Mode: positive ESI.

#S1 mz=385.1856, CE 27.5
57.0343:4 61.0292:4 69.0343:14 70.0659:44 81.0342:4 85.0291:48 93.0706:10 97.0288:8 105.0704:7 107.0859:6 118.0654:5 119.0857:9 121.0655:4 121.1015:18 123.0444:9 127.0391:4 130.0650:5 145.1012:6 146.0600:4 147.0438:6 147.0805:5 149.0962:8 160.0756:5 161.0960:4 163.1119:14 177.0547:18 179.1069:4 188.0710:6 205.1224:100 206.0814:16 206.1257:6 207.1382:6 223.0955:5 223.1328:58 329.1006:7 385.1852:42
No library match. No confident formula. Precursor loses C6H10O5 to 223.1328, C6H12O6 to 205.1224. Fragments with one fitting formula: 163.1119 C11H15O+, 160.0756 C10H10NO+, 149.0962 C10H13O+, 145.1012 C11H13+, 130.0650 C9H8N+, 123.0444 C7H7O2+, 121.1015 C9H13+, 119.0857 C9H11+, 107.0859 C8H11+, 105.0704 C8H9+, 97.0288 C5H5O2+, 85.0291 C4H5O2+.

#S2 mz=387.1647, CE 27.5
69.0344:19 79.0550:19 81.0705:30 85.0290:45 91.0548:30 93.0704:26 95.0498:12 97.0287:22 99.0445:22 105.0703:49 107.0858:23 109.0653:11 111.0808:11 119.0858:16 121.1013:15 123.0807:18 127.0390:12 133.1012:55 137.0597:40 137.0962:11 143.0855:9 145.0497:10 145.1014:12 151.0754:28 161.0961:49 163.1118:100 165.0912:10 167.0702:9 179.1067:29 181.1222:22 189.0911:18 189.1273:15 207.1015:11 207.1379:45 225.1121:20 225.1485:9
Likely formula C18H26O9 ([M+H]+, ion C18H27O9+).
Peaks:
  69.0344 C4H5O+
  79.0550 C6H7+
  81.0705 C6H9+
  85.0290 C4H5O2+
  91.0548 C7H7+
  93.0704 C7H9+
  95.0498 C6H7O+
  97.0287 C5H5O2+
  99.0445 C5H7O2+
  105.0703 C8H9+
  107.0858 C8H11+
  109.0653 C7H9O+
  111.0808 C7H11O+
  119.0858 C9H11+
  121.1013 C9H13+
  123.0807 C8H11O+
  127.0390 C6H7O3+
  133.1012 C10H13+
  137.0597 C8H9O2+
  137.0962 C9H13O+
  143.0855 C11H11+
  145.0497 C6H9O4+
  145.1014 C11H13+
  151.0754 C9H11O2+
  161.0961 C11H13O+
  163.1118 C11H15O+
  165.0912 C10H13O2+
  167.0702 C9H11O3+
  179.1067 C11H15O2+
  181.1222 C11H17O2+
  189.0911 C12H13O2+ loss of C6H14O7
  189.1273 C13H17O+ loss of C5H10O8
  207.1015 C12H15O3+ loss of C6H12O6
  207.1379 C13H19O2+ loss of C5H8O7
  225.1121 C12H17O4+ loss of C6H10O5
  225.1485 C13H21O3+ loss of C5H6O6

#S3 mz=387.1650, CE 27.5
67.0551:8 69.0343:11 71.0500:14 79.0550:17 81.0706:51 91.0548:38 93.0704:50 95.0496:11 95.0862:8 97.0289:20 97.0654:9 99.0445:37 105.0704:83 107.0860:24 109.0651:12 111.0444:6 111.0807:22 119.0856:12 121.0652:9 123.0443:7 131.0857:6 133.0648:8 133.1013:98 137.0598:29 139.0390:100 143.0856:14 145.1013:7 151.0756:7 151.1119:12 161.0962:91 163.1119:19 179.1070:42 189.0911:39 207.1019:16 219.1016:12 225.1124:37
Likely formula C18H26O9 ([M+H]+, ion C18H27O9+).
Peaks:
  67.0551 C5H7+
  69.0343 C4H5O+
  71.0500 C4H7O+
  79.0550 C6H7+
  81.0706 C6H9+
  91.0548 C7H7+
  93.0704 C7H9+
  95.0496 C6H7O+
  95.0862 C7H11+
  97.0289 C5H5O2+
  97.0654 C6H9O+
  99.0445 C5H7O2+
  105.0704 C8H9+
  107.0860 C8H11+
  109.0651 C7H9O+
  111.0444 C6H7O2+
  111.0807 C7H11O+
  119.0856 C9H11+
  121.0652 C8H9O+
  123.0443 C7H7O2+
  131.0857 C10H11+
  133.0648 C9H9O+
  133.1013 C10H13+
  137.0598 C8H9O2+
  139.0390 C7H7O3+
  143.0856 C11H11+
  145.1013 C11H13+
  151.0756 C9H11O2+
  151.1119 C10H15O+
  161.0962 C11H13O+
  163.1119 C11H15O+
  179.1070 C11H15O2+
  189.0911 C12H13O2+ loss of C6H14O7
  207.1019 C12H15O3+ loss of C6H12O6
  219.1016 C13H15O3+ loss of C5H12O6
  225.1124 C12H17O4+ loss of C6H10O5

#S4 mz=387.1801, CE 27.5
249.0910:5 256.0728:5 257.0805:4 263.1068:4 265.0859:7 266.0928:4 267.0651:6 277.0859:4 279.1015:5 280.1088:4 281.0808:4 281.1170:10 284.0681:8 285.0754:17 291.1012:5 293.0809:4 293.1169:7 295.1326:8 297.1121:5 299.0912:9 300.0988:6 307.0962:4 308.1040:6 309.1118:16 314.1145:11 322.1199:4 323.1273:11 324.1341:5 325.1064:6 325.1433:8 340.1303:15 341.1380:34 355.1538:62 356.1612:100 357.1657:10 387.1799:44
The ion is C22H27O6+. Class: Tannins.
Peaks:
  257.0805 C15H13O4+ loss of C7H14O2
  281.1170 C18H17O3+ loss of C4H10O3
  285.0754 C16H13O5+ loss of C6H14O
  291.1012 C19H15O3+ loss of C3H12O3
  293.1169 C19H17O3+ loss of C3H10O3
  295.1326 C19H19O3+ loss of C3H8O3
  297.1121 C18H17O4+ loss of C4H10O2
  299.0912 C17H15O5+ loss of C5H12O
  309.1118 C19H17O4+ loss of C3H10O2
  314.1145 C18H18O5+•
  323.1273 C20H19O4+ loss of C2H8O2
  325.1433 C20H21O4+ loss of C2H6O2
  340.1303 C20H20O5+•
  341.1380 C20H21O5+ loss of C2H6O
  355.1538 C21H23O5+ loss of CH4O
  387.1799 C22H27O6+ (precursor)

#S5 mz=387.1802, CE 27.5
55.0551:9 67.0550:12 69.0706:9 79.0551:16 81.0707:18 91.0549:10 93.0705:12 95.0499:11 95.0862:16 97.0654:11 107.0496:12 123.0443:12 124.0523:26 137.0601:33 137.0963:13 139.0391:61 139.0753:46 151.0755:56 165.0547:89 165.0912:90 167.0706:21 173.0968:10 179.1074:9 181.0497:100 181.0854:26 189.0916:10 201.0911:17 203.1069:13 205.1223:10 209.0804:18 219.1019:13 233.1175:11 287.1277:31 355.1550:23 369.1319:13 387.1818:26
Likely formula C22H26O6 ([M+H]+, ion C22H27O6+).
Peaks:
  55.0551 C4H7+
  67.0550 C5H7+
  69.0706 C5H9+
  79.0551 C6H7+
  81.0707 C6H9+
  91.0549 C7H7+
  93.0705 C7H9+
  95.0499 C6H7O+
  95.0862 C7H11+
  97.0654 C6H9O+
  107.0496 C7H7O+
  123.0443 C7H7O2+
  124.0523 C7H8O2+•
  137.0601 C8H9O2+
  137.0963 C9H13O+
  139.0391 C7H7O3+
  139.0753 C8H11O2+
  151.0755 C9H11O2+
  165.0547 C9H9O3+
  165.0912 C10H13O2+
  167.0706 C9H11O3+
  173.0968 C12H13O+
  179.1074 C11H15O2+
  181.0497 C9H9O4+
  181.0854 C10H13O3+
  189.0916 C12H13O2+ loss of C10H14O4
  201.0911 C13H13O2+ loss of C9H14O4
  203.1069 C13H15O2+ loss of C9H12O4
  205.1223 C13H17O2+ loss of C9H10O4
  209.0804 C11H13O4+ loss of C11H14O2
  219.1019 C13H15O3+ loss of C9H12O3
  233.1175 C14H17O3+ loss of C8H10O3
  287.1277 C17H19O4+ loss of C5H8O2
  355.1550 C21H23O5+ loss of CH4O
  387.1818 C22H27O6+ (precursor)

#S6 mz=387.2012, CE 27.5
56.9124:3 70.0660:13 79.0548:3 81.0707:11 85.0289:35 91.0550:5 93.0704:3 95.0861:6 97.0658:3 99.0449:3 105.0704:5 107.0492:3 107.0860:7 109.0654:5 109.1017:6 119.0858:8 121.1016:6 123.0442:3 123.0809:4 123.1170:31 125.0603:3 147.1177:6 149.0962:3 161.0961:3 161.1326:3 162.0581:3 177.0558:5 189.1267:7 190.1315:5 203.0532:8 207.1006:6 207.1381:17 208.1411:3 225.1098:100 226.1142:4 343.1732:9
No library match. No confident formula. Precursor loses C6H12O6 to 207.1381. Fragments with one fitting formula: 123.1170 C9H15+, 121.1016 C9H13+, 119.0858 C9H11+, 109.1017 C8H13+, 109.0654 C7H9O+, 107.0860 C8H11+, 105.0704 C8H9+, 95.0861 C7H11+, 85.0289 C4H5O2+.

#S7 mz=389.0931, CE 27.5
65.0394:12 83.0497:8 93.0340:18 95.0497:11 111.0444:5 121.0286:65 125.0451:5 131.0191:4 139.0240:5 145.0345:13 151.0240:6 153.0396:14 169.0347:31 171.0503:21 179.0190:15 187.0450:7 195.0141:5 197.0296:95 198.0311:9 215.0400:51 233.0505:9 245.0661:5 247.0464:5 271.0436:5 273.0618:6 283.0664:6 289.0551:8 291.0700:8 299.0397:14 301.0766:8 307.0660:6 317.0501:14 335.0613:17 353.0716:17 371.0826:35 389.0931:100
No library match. No confident formula. Precursor loses H2O to 371.0826, 2 H2O to 353.0716, 3 H2O to 335.0613. Fragments with one fitting formula: 111.0444 C6H7O2+, 95.0497 C6H7O+, 93.0340 C6H5O+, 83.0497 C5H7O+.

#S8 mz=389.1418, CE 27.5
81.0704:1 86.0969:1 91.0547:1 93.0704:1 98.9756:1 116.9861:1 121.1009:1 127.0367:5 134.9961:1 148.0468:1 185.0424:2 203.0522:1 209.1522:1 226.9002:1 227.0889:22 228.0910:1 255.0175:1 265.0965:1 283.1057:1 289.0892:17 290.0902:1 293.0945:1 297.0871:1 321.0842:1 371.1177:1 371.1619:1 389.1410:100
Likely formula C15H26O10 ([M+Na]+, ion C15H26NaO10+).
Peaks:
  127.0367 C4H8NaO3+
  185.0424 C6H10NaO5+
  203.0522 C6H12NaO6+ loss of C9H14O4
  227.0889 C9H16NaO5+ loss of C6H10O5
  289.0892 C10H18NaO8+ loss of C5H8O2
  389.1410 C15H26NaO10+ (precursor)

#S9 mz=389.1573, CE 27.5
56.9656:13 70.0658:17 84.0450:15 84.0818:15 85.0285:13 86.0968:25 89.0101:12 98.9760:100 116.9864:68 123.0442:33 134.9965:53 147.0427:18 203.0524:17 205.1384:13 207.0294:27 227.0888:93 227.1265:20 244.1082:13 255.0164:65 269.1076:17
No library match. No confident formula. Fragments with one fitting formula: 123.0442 C7H7O2+, 86.0968 C5H12N+, 85.0285 C4H5O2+, 84.0450 C4H6NO+. Often a marker: 86.0968 (leucine or isoleucine immonium), 84.0450 (glutamate or glutamine fragment); isomers are possible.

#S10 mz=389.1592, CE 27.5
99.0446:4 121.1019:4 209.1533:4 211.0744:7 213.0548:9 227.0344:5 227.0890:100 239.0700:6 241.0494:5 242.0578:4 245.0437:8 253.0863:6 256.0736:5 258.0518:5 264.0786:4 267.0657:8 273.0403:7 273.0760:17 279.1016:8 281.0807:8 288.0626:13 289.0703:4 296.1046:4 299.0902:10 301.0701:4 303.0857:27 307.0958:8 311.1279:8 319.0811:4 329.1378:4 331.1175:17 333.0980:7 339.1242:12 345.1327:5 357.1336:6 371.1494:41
Likely formula C21H24O7 ([M+H]+, ion C21H25O7+).

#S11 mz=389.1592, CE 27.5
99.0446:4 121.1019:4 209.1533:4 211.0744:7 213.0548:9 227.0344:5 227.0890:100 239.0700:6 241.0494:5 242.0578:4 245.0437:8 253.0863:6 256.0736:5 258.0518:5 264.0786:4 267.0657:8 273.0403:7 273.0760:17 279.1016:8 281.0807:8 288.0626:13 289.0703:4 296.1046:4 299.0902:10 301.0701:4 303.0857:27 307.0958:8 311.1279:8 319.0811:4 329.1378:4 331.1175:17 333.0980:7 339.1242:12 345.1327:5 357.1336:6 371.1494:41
Likely formula C21H24O7 ([M+H]+, ion C21H25O7+).

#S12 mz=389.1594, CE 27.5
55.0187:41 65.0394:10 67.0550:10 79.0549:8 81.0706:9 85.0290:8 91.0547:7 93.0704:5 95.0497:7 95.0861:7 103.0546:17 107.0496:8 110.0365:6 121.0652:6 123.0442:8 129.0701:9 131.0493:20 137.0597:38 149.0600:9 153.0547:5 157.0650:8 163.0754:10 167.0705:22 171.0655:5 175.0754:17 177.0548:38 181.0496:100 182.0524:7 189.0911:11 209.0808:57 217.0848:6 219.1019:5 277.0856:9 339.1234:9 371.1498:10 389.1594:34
Likely formula C21H24O7 ([M+H]+, ion C21H25O7+).
Peaks:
  55.0187 C3H3O+
  65.0394 C5H5+
  67.0550 C5H7+
  79.0549 C6H7+
  81.0706 C6H9+
  85.0290 C4H5O2+
  91.0547 C7H7+
  93.0704 C7H9+
  95.0497 C6H7O+
  95.0861 C7H11+
  103.0546 C8H7+
  107.0496 C7H7O+
  121.0652 C8H9O+
  123.0442 C7H7O2+
  129.0701 C10H9+
  131.0493 C9H7O+
  137.0597 C8H9O2+
  149.0600 C9H9O2+
  153.0547 C8H9O3+
  157.0650 C11H9O+
  163.0754 C10H11O2+
  167.0705 C9H11O3+
  171.0655 C8H11O4+
  175.0754 C11H11O2+
  177.0548 C10H9O3+
  181.0496 C9H9O4+
  189.0911 C12H13O2+
  209.0808 C11H13O4+ loss of C10H12O3
  219.1019 C13H15O3+ loss of C8H10O4
  277.0856 C18H13O3+ loss of C3H12O4
  339.1234 C20H19O5+ loss of CH6O2
  371.1498 C21H23O6+ loss of H2O
  389.1594 C21H25O7+ (precursor)
Ranked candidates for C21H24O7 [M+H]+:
  Medioresil, COc1cc(C2OCC3C(c4cc(OC)c(O)c(OC)c4)OCC23)ccc1O, p=0.12
  COc1cc(CC2COCC2C(=O)c2cc(OC)c(O)c(OC)c2)ccc1O (in silico), p=0.11
  not listed, p=0.77

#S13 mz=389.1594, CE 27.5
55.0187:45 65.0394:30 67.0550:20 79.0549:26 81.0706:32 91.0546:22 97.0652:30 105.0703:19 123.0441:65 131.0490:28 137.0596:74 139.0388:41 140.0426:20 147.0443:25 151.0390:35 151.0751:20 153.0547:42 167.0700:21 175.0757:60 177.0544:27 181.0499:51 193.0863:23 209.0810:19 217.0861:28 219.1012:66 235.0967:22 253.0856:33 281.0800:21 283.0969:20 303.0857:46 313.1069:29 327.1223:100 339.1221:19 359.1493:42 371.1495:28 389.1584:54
[M+H]+ of C21H24O7, probably Medioresil, COc1cc(C2OCC3C(c4cc(OC)c(O)c(OC)c4)OCC23)ccc1O.
Peaks:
  55.0187 C3H3O+
  65.0394 C5H5+
  67.0550 C5H7+
  79.0549 C6H7+
  81.0706 C6H9+
  91.0546 C7H7+ benzyl/tropylium
  97.0652 C6H9O+
  105.0703 C8H9+
  123.0441 C7H7O2+
  131.0490 C9H7O+
  137.0596 C8H9O2+
  139.0388 C7H7O3+
  147.0443 C9H7O2+
  151.0390 C8H7O3+
  151.0751 C9H11O2+
  153.0547 C8H9O3+
  167.0700 C9H11O3+
  175.0757 C11H11O2+
  177.0544 C10H9O3+
  181.0499 C9H9O4+
  193.0863 C11H13O3+ loss of C10H12O4
  209.0810 C11H13O4+ loss of C10H12O3
  217.0861 C13H13O3+ loss of C8H12O4
  219.1012 C13H15O3+ loss of C8H10O4
  235.0967 C13H15O4+ loss of C8H10O3
  253.0856 C16H13O3+ loss of C5H12O4
  283.0969 C17H15O4+ loss of C4H10O3
  313.1069 C18H17O5+ loss of C3H8O2
  327.1223 C19H19O5+ loss of C2H6O2
  359.1493 C20H23O6+ loss of CH2O
  371.1495 C21H23O6+ loss of H2O
  389.1584 C21H25O7+ (precursor)
Ranked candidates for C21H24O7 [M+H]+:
  Medioresil, COc1cc(C2OCC3C(c4cc(OC)c(O)c(OC)c4)OCC23)ccc1O, p=0.75
  COc1cc(O)ccc1C1OCC2C(c3c(OC)cc(O)cc3OC)OCC12, p=0.03
  not listed, p=0.22

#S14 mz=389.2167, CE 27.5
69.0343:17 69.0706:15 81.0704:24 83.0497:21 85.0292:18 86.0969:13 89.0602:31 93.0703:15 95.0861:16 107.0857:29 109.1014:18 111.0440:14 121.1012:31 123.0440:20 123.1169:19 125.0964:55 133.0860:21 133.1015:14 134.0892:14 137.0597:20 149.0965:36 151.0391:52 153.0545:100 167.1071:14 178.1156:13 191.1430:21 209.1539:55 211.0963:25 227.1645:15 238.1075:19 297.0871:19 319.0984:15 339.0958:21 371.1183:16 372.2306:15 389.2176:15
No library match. No confident formula. Precursor loses C6H10O5 to 227.1645, C6H12O6 to 209.1539. Fragments with one fitting formula: 167.1071 C10H15O2+, 153.0545 C8H9O3+, 149.0965 C10H13O+, 133.1015 C10H13+, 133.0860 C6H13O3+, 125.0964 C8H13O+, 123.1169 C9H15+, 123.0440 C7H7O2+, 121.1012 C9H13+, 111.0440 C6H7O2+, 109.1014 C8H13+, 107.0857 C8H11+, 95.0861 C7H11+, 93.0703 C7H9+, 89.0602 C4H9O2+, 86.0969 C5H12N+, 83.0497 C5H7O+, 81.0704 C6H9+. Often a marker: 133.0860 (polyethylene glycol unit), 89.0602 (polyethylene glycol unit); isomers are possible.

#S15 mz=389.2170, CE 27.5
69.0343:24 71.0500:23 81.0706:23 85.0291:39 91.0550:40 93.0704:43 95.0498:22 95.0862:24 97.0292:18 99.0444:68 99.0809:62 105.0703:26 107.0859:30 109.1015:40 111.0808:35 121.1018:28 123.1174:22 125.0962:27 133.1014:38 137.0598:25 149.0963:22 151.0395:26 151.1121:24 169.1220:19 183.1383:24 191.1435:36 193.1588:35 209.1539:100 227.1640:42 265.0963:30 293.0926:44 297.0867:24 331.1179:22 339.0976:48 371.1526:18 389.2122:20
Likely formula C19H32O8 ([M+H]+, ion C19H33O8+).
Peaks:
  69.0343 C4H5O+
  71.0500 C4H7O+
  81.0706 C6H9+
  85.0291 C4H5O2+
  91.0550 C7H7+
  93.0704 C7H9+
  95.0498 C6H7O+
  95.0862 C7H11+
  97.0292 C5H5O2+
  99.0444 C5H7O2+
  99.0809 C6H11O+
  105.0703 C8H9+
  107.0859 C8H11+
  109.1015 C8H13+
  111.0808 C7H11O+
  121.1018 C9H13+
  123.1174 C9H15+
  125.0962 C8H13O+
  133.1014 C10H13+
  137.0598 C8H9O2+
  149.0963 C10H13O+
  151.0395 C8H7O3+
  151.1121 C10H15O+
  169.1220 C10H17O2+
  183.1383 C11H19O2+
  191.1435 C13H19O+ loss of C6H14O7
  193.1588 C13H21O+ loss of C6H12O7
  209.1539 C13H21O2+ loss of C6H12O6
  227.1640 C13H23O3+ loss of C6H10O5

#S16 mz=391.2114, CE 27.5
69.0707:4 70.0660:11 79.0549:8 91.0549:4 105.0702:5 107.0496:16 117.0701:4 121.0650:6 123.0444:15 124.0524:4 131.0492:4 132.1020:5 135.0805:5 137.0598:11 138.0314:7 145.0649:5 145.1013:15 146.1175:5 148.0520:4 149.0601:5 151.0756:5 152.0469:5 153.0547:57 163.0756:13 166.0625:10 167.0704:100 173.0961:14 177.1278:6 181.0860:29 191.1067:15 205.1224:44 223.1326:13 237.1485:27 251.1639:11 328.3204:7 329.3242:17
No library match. No confident formula. Fragments with one fitting formula: 153.0547 C8H9O3+, 145.1013 C11H13+, 123.0444 C7H7O2+, 121.0650 C8H9O+, 107.0496 C7H7O+.

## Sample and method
Species named by the depositors: Schisandra chinensis
Instrument: Q Exactive
Project: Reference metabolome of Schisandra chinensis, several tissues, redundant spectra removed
